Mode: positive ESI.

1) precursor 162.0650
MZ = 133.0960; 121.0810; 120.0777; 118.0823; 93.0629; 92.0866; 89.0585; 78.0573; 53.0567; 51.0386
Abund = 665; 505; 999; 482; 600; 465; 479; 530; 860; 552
Tentative composition C8H8N3O+. This scan alone may not settle the call. Some main peaks are unassigned, so the spectrum may be mixed. Retention time: 0.9 min.

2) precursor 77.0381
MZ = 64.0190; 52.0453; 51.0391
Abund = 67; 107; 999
Composition C6H5+; not identified further. Another ion of the same compound would help confirm this. Some main peaks are unassigned, so the spectrum may be mixed. Retention time: 0.9 min.

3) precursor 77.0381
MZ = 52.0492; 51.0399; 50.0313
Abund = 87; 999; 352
Composition C6H5+; not identified further. Another ion of the same compound would help confirm this. Some main peaks are unassigned, so the spectrum may be mixed. Retention time: 0.9 min.

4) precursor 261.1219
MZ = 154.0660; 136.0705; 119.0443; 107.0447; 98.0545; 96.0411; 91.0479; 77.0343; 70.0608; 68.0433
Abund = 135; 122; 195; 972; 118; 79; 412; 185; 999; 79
Composition C14H17N2O3+; not identified further. This scan alone may not settle the call. Some main peaks are unassigned, so the spectrum may be mixed. Retention time: 1.0 min.

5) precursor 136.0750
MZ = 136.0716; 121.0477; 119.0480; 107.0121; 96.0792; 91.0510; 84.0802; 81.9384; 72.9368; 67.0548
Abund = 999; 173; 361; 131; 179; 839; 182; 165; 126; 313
Mass differences fit NH3 to 119.0480. Low-mass fragments fit 67.0548 C5H7+. Retention time: 1.0 min.

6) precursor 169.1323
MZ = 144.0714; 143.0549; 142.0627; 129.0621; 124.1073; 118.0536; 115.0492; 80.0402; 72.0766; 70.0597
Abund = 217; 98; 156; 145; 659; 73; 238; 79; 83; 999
Composition C9H17N2O+; not identified further. This scan alone may not settle the call. Some main peaks are unassigned, so the spectrum may be mixed. Retention time: 1.0 min.

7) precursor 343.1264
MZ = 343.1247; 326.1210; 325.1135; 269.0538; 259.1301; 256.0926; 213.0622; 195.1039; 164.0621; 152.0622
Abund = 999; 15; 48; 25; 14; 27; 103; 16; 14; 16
Tentative formulas, best first: C16H20N2NaO5+ (88% of fragment height). Retention time: 1.0 min.

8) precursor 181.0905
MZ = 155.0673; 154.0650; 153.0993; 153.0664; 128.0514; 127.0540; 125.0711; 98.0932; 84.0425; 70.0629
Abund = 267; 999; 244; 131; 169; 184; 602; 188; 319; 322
Unassigned. Retention time: 1.1 min.

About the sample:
Organism: Antarctic bacteria
Instrument: Agilent QTOF
Study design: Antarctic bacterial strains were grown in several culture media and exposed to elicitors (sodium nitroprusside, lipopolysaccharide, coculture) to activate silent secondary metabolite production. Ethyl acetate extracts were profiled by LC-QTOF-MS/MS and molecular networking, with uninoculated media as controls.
Sample: medium: R2YE; treatment: sodium nitroprusside (SNP)
Title: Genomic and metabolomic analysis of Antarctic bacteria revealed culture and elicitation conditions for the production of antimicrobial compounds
